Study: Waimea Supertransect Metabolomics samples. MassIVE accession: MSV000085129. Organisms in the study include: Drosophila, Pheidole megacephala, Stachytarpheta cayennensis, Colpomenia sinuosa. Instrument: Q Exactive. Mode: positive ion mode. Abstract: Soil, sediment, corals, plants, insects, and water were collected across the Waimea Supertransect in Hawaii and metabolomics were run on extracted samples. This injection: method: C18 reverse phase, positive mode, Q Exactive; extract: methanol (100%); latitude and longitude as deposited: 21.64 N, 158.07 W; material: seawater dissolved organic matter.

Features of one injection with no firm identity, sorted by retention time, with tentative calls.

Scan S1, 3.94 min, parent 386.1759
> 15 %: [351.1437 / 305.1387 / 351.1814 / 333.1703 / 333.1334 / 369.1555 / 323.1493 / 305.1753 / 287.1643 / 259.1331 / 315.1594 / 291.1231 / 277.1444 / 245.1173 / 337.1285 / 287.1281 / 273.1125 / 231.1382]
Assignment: Likely calcium adduct ion: CaC18H33NO3Cl+. (p = 0.56)

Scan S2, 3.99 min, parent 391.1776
≤ 15 %: [327.1596 [C20H23O4+ (CH2O2 + H2O lost)] / 171.1175 [C13H15+] / 119.0858 [C9H11+] / 281.1542 [C19H21O2+] / 355.1538 / 95.0499 [C6H7O+] / 95.0863 [C7H11+] / 299.1637 / 167.0343 [C8H7O4+] / 345.1705 [C20H25O5+ (CH2O2 lost)] / 105.0705 [C8H9+] / 157.1018 [C12H13+] / 161.0970 [C11H13O+] / 309.1489 [C20H21O3+ (CH6O4 lost)] / 313.1439 [C19H21O4+ (C2H6O3 lost)]]
> 15 %: [149.0236 [C8H5O3+] / 391.1746 [C21H27O7+ precursor] / 373.1656 [C21H25O6+ (H2O lost)]]
Assignment: Ion C21H27O7+, likely [M+H]+ of C21H26O7; structure open. (p = 0.78)

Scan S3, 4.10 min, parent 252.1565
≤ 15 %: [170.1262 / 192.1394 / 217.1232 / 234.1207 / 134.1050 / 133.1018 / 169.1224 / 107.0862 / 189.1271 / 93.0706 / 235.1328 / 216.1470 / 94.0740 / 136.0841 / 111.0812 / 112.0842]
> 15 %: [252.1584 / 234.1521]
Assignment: The ion is C12H23NNaO3+. Another ion of the same compound would help confirm this.

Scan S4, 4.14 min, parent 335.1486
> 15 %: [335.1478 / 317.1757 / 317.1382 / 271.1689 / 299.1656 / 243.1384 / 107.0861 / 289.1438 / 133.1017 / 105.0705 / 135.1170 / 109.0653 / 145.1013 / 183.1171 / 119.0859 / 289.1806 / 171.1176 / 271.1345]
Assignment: Mass differences fit H2O to 317.1382, CH2O2 to 289.1438, CH2O2 + H2O to 271.1345. Fragments with one fitting formula: 171.1176 C13H15+, 145.1013 C11H13+, 135.1170 C10H15+, 133.1017 C10H13+, 119.0859 C9H11+, 109.0653 C7H9O+, 107.0861 C8H11+, 105.0705 C8H9+. Formula: undetermined. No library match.

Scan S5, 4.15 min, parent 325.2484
≤ 15 %: [109.1018 [C8H13+] / 290.2123 [C18H28NO2+ (H2O + NH3 lost)] / 255.1750 / 133.1016 [C10H13+] / 272.2009 [C18H26NO+ (2 H2O + NH3 lost)] / 325.2491 [C18H33N2O3+ precursor] / 175.1121 [C12H15O+] / 307.1548 / 119.0861 [C9H11+] / 161.0963 [C11H13O+] / 107.0862 [C8H11+] / 121.1015 [C9H13+] / 93.0706 [C7H9+] / 159.1173 [C12H15+] / 147.1171 [C11H15+]]
> 15 %: [154.1229 [C9H16NO+] / 171.1495 [C9H19N2O+] / 273.1850]
Assignment: Ion C18H33N2O3+, likely [M+H]+ of C18H32N2O3; structure open. This scan alone may not settle the call. (p = 0.76)

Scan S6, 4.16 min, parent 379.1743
> 15 %: [379.1760 [C20H27O7+ precursor] / 361.1616 / 315.1610 [C19H23O4+ (CH2O2 + H2O lost)] / 133.1019 [C10H13+] / 105.0708 [C8H9+] / 107.0860 [C8H11+] / 297.1500 [C19H21O3+ (CH6O4 lost)] / 255.1399 [C17H19O2+] / 343.1555 [C20H23O5+ (2 H2O lost)] / 333.1724 [C19H25O5+ (CH2O2 lost)] / 157.1022 [C12H13+] / 361.2028 / 246.1357 / 269.1555 [C18H21O2+] / 93.0709 [C7H9+] / 145.1021 [C11H13+] / 213.1287 [C15H17O+] / 99.0451 [C5H7O2+]]
Assignment: Tentative composition C20H27O7+. (p = 0.74)

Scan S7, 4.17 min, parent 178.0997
≤ 15 %: [91.0549 / 107.0862 / 100.1127 [C6H14N+ (C2H3ClO lost)] / 142.1227 [C8H16NO+ (HCl lost)] / 86.0608 [C4H8NO+ (C4H9Cl lost)] / 100.0765 [C5H10NO+ (C3H7Cl lost)] / 119.0499 / 81.0705 [C6H9+ (C2H8ClNO lost)] / 119.0857 / 79.0550 [C6H7+ (C2H10ClNO lost)] / 83.0497 [C5H7O+ (C3H10ClN lost)] / 136.0755 / 105.0704 / 160.0855]
> 15 %: [178.0997 [C8H17ClNO+ precursor] / 97.1018 [C7H13+ (CH4ClNO lost)] / 83.0862 [C6H11+ (C2H6ClNO lost)] / 125.0965]
Assignment: [M+H]+ of C8H16ClNO; best candidate, uncertain: 8-chlorooctanamide, NC(=O)CCCCCCCCl. Class: Fatty Acyls. (p = 0.64).
Chance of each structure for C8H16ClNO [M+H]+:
  8-chlorooctanamide, NC(=O)CCCCCCCCl (0.64)
  other (0.36)

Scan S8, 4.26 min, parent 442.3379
≤ 15 %: [425.3105 / 115.0758 [C6H11O2+] / 89.0604 [C4H9O2+] / 133.0864 [C6H13O3+] / 99.0808 [C6H11O+] / 407.2171 / 251.1867 [C12H27O5+] / 407.1696 / 375.1450 / 361.1658 / 97.0658 [C6H9O+] / 121.1023 [C9H13+] / 107.0866 [C8H11+] / 81.0710 [C6H9+]]
> 15 %: [117.0915 [C6H13O2+] / 175.1333 [C9H19O3+] / 99.0447 [C5H7O2+] / 233.1749 [C12H25O4+]]
Assignment: [M+NH4]+ of C21H44O8; best candidate, uncertain: PPG (7), CC(O)COC(C)COC(C)COC(C)COC(C)COC(C)COC(C)CO. Class: Organooxygen compounds. (p = 0.63).
Chance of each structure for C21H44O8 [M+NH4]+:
  PPG (7), CC(O)COC(C)COC(C)COC(C)COC(C)COC(C)COC(C)CO (0.63)
  CC(O)COCC(C)OCC(C)OCC(C)OCC(C)OCC(C)OCC(C)O (0.04)
  other (0.33)

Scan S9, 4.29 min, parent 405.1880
≤ 15 %: [327.1597 [C20H23O4+ (H7NaO3 lost)] / 105.0705 [C8H9+] / 119.0859 [C9H11+] / 133.1016 [C10H13+] / 369.2077 / 369.1702 / 121.1015 [C9H13+] / 95.0863 [C7H11+] / 187.1126 [C13H15O+] / 159.1172 [C12H15+] / 191.1075 [C12H15O2+] / 183.1177 [C14H15+] / 281.1551 [C19H21O2+]]
> 15 %: [405.1909 [C20H30NaO7+ precursor] / 387.1815 / 107.0863 [C8H11+] / 341.1761 / 93.0706 [C7H9+]]
Assignment: Tentative composition C20H30NaO7+. This scan alone may not settle the call. (p = 0.74)

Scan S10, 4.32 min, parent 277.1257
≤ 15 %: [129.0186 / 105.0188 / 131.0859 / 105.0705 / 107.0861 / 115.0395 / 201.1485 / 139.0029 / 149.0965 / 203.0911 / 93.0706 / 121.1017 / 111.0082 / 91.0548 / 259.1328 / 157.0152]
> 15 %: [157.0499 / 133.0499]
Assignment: Fragments with one fitting formula: 131.0859 C10H11+, 105.0705 C8H9+. Ranked ion formulas (unconfirmed): C10H22NaO7+, score 0.14. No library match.

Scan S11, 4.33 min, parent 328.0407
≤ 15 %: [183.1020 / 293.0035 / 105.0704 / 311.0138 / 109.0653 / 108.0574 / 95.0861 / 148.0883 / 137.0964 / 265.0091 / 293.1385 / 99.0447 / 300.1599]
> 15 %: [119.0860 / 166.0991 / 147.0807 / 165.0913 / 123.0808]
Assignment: Fragments with one fitting formula: 123.0808 C8H11O+, 119.0860 C9H11+, 105.0704 C8H9+. Ranked ion formulas (unconfirmed): C14H15ClNO4S+, score 0.33. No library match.

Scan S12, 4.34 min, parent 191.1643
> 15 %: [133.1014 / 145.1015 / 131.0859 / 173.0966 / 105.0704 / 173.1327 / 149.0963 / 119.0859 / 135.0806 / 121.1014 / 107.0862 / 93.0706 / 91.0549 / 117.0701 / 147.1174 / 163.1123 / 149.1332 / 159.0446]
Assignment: Ion C10H23O3+, likely [M+H]+ of C10H22O3; structure open. Some main peaks are unassigned, so the spectrum may be mixed.

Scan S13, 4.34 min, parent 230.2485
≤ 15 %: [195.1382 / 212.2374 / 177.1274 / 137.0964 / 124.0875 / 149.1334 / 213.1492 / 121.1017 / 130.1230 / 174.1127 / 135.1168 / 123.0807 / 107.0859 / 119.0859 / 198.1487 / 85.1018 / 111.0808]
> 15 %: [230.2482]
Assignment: Tentative composition C14H32NO+.

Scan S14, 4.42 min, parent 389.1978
≤ 15 %: [95.0861 [C7H11+] / 119.0860 [C9H11+] / 145.1019 [C11H13+] / 343.1913 [C21H27O4+ (CH2O2 lost)] / 81.0707 [C6H9+] / 105.0705 [C8H9+] / 143.0853 [C11H11+] / 109.0650 [C7H9O+] / 325.1807 [C21H25O3+ (CH2O2 + H2O lost)] / 135.0807 [C9H11O+] / 133.1018 [C10H13+] / 97.0654 [C6H9O+] / 345.1673 / 93.0705 [C7H9+]]
> 15 %: [389.1952 [C22H29O6+ precursor] / 371.1870 [C22H27O5+ (H2O lost)] / 107.0858 [C8H11+] / 123.0809 [C8H11O+]]
Assignment: Tentative composition C22H29O6+. (p = 0.86)

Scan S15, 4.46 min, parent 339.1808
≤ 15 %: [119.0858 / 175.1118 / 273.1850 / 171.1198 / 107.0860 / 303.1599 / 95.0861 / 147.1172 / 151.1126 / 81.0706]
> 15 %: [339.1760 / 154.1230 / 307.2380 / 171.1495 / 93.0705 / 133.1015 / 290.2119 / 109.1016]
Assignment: Mass differences fit 2 H2O to 303.1599. Fragments with one fitting formula: 151.1126 C10H15O+, 147.1172 C11H15+, 133.1015 C10H13+, 119.0858 C9H11+, 109.1016 C8H13+, 107.0860 C8H11+, 95.0861 C7H11+, 93.0705 C7H9+, 81.0706 C6H9+. Formula: undetermined. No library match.

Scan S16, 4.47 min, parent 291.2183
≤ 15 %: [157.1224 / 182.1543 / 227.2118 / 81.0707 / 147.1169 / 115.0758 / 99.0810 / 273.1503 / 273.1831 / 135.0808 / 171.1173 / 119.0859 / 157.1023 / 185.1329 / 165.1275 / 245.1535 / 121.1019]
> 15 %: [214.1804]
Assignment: Fragments with one fitting formula: 115.0758 C6H11O2+, 99.0810 C6H11O+, 81.0707 C6H9+. Ranked ion formulas (unconfirmed): C16H27N4O+, score 0.11. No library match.

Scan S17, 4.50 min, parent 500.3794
≤ 15 %: [483.3529 [C24H51O9+ (NH3 lost)] / 99.0811 [C6H11O+] / 99.0448 [C5H7O2+] / 101.0968 / 89.0603 / 291.2178 / 97.0654 / 251.1851 / 81.0707 / 95.0862 / 309.2283 / 315.1584 / 133.1016 / 91.0549]
> 15 %: [117.0915 [C6H13O2+] / 175.1332 [C9H19O3+] / 233.1749 [C12H25O4+] / 115.0760 [C6H11O2+]]
Assignment: [M+NH4]+ of C24H50O9; best candidate, uncertain: PPG (8), CC(O)COC(C)COC(C)COC(C)COC(C)COC(C)COC(C)COC(C)CO. Class: Organooxygen compounds. (p = 0.64).
Chance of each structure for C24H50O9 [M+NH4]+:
  PPG (8), CC(O)COC(C)COC(C)COC(C)COC(C)COC(C)COC(C)COC(C)CO (0.64)
  OCCCOCCCOCCCOCCCOCCCOCCCOCCCOCCCO (0.05)
  CC(O)COC(C)COC(C)COC(C)COCC(C)OCC(C)OCC(C)OCC(C)O (0.04)
  other (0.27)

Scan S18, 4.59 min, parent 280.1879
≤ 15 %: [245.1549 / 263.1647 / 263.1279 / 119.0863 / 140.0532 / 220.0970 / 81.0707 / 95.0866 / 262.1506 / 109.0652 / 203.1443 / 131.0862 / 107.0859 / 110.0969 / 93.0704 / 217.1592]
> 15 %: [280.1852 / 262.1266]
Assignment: Fragments with one fitting formula: 110.0969 C7H12N+, 95.0866 C7H11+, 81.0707 C6H9+. Formula: undetermined. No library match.

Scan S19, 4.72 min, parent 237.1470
> 15 %: [237.1478 [C12H22NaO3+ precursor] / 219.1381 / 191.1432 / 159.1170 [C12H15+ (H7NaO3 lost)] / 109.1017 [C8H13+] / 93.0705 [C7H9+] / 109.0653 [C7H9O+] / 107.0860 [C8H11+] / 192.1389 / 173.1333 / 179.1068 / 177.1274 [C12H17O+ (H5NaO2 lost)] / 119.0860 [C9H11+] / 133.1017 [C10H13+] / 121.1015 [C9H13+] / 145.1012 [C11H13+ (CH9NaO3 lost)] / 161.1329 [C12H17+ (H5NaO3 lost)] / 95.0861 [C7H11+]]
Assignment: Tentative composition C12H22NaO3+. Another ion of the same compound would help confirm this. (p = 0.83)

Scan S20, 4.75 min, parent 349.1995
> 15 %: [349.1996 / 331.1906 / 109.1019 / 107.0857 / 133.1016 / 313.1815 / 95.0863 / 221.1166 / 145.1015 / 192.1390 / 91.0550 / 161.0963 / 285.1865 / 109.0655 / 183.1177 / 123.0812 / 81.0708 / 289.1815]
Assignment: Mass differences fit H2O to 331.1906. Fragments with one fitting formula: 145.1015 C11H13+, 133.1016 C10H13+, 123.0812 C8H11O+, 109.1019 C8H13+, 109.0655 C7H9O+, 107.0857 C8H11+, 95.0863 C7H11+, 91.0550 C7H7+, 81.0708 C6H9+. Ranked ion formulas (unconfirmed): C18H30NaO5+, score 0.11. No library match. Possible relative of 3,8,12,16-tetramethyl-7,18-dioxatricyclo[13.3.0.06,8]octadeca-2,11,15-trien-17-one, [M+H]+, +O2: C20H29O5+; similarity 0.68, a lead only.

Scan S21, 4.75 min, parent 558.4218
≤ 15 %: [115.0759 [C6H11O2+] / 97.0655 [C6H9O+] / 99.0810 [C6H11O+] / 291.2173 [C15H31O5+] / 159.1379 / 191.1078 / 93.0704 / 95.0865 / 541.3984 / 447.3489 / 133.1022 / 300.3442 / 99.0443 / 167.1073 / 107.0860]
> 15 %: [117.0915 [C6H13O2+] / 175.1331 [C9H19O3+] / 233.1756 [C12H25O4+]]
Assignment: [M+NH4]+ of C27H56O10; best candidate, uncertain: PPG (9), CC(O)COC(C)COC(C)COC(C)COC(C)COC(C)COC(C)COC(C)COC(C)CO. Class: Organooxygen compounds. (p = 0.55).
Chance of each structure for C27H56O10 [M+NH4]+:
  PPG (9), CC(O)COC(C)COC(C)COC(C)COC(C)COC(C)COC(C)COC(C)COC(C)CO (0.55)
  other (0.45)

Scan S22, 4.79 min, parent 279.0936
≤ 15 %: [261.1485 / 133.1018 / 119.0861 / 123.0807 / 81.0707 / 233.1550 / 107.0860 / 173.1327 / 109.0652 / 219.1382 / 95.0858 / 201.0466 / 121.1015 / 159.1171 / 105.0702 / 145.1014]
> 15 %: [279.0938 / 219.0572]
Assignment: Tentative composition C18H16OP+.

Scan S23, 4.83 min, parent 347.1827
≤ 15 %: [301.1807 / 229.1233 [C15H17O2+] / 157.1018 [C12H13+] / 93.0706 [C7H9+] / 269.1533 [C16H22NaO2+ (C2H6O3 lost)] / 283.1697 / 145.1018 [C11H13+] / 311.1649 / 135.0807 [C9H11O+] / 119.0859 [C9H11+] / 287.1641 [C16H24NaO3+ (C2H4O2 lost)] / 169.1023 [C13H13+]]
> 15 %: [347.1841 [C18H28NaO5+ precursor] / 329.1748 [C18H26NaO4+ (H2O lost)] / 159.1171 [C12H15+] / 121.1016 [C9H13+] / 171.1171 [C13H15+] / 107.0862 [C8H11+]]
Assignment: Ion C18H28NaO5+, likely [M+Na]+ of C18H28O5; structure open. Another ion of the same compound would help confirm this. (p = 0.77)

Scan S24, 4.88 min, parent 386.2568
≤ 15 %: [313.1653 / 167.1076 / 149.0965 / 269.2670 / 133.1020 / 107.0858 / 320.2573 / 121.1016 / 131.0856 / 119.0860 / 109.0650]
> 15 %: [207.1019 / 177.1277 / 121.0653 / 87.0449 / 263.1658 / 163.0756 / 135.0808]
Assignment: Fragments with one fitting formula: 135.0808 C9H11O+, 133.1020 C10H13+, 131.0856 C10H11+, 121.1016 C9H13+, 121.0653 C8H9O+, 119.0860 C9H11+, 109.0650 C7H9O+, 107.0858 C8H11+, 87.0449 C4H7O2+. Formula: undetermined. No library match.

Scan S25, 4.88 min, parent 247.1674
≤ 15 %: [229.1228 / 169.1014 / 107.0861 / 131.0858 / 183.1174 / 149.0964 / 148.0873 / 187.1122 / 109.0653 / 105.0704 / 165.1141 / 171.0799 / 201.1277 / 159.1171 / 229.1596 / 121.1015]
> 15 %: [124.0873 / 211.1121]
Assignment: The ion at 124.0873 would be the monomer if this is a proton-bound dimer. Fragments with one fitting formula: 124.0873 C6H10N3+, 107.0861 C8H11+. Formula: undetermined. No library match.
